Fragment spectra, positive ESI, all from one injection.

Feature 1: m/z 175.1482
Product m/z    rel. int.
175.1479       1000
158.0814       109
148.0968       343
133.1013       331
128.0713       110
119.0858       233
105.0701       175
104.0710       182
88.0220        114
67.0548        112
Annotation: Composition C13H19+; not identified further. RT 8.1 min.

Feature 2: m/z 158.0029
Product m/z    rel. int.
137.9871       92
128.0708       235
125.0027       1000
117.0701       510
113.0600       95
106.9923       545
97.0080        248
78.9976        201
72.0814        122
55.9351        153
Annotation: Unassigned. RT 8.0 min.

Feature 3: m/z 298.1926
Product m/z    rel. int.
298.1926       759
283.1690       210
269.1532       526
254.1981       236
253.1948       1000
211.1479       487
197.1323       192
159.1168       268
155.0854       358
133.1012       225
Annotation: Fragments with one fitting formula: 159.1168 C12H15+, 155.0854 C12H11+. RT 8.1 min.

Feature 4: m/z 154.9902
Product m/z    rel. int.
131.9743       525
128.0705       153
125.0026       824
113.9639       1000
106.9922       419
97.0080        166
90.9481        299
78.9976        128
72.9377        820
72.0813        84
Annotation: Reads as iron adduct ion (FeC4H7N2O+). Estimated probability 0.90. RT 8.1 min.

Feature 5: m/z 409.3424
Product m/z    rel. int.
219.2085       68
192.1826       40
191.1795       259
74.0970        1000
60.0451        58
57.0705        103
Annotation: Ranked ion formulas (unconfirmed): C24H45N2O3+, score 0.57. The first would be C24H44N2O3 as [M+H]+. Under C24H45N2O3+: fragment formulas: 191.1795 C14H23+, 74.0970 C4H12N+, 60.0451 C2H6NO+, 57.0705 C4H9+. RT 8.0 min.

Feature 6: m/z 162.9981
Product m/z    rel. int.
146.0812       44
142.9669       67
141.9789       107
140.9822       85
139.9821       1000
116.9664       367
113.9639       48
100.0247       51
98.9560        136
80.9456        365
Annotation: Likely inorganic or metal-containing ion. Estimated probability 0.80. RT 8.1 min.

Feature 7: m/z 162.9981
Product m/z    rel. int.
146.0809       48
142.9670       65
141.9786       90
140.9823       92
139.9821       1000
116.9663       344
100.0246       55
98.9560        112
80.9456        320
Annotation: Likely inorganic or metal-containing ion. Estimated probability 0.80. RT 8.0 min.

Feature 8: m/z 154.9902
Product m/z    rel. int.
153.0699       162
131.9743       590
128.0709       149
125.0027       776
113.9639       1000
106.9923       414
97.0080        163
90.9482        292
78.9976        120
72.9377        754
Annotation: Reads as iron adduct ion (FeC4H7N2O+). Estimated probability 0.90. RT 8.0 min.

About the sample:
Source given for the study: environmental samples
Acquired on: Q Exactive HF
Preparation in this study: Soil extracts analysed by LC-MS/MS on a Q Exactive HF in positive mode.
This injection: setting: forest; method: positive mode LC-MS/MS, Q Exactive HF; material: forest soil
Study: Tuebingen Forest Soil Meta-Metabolome
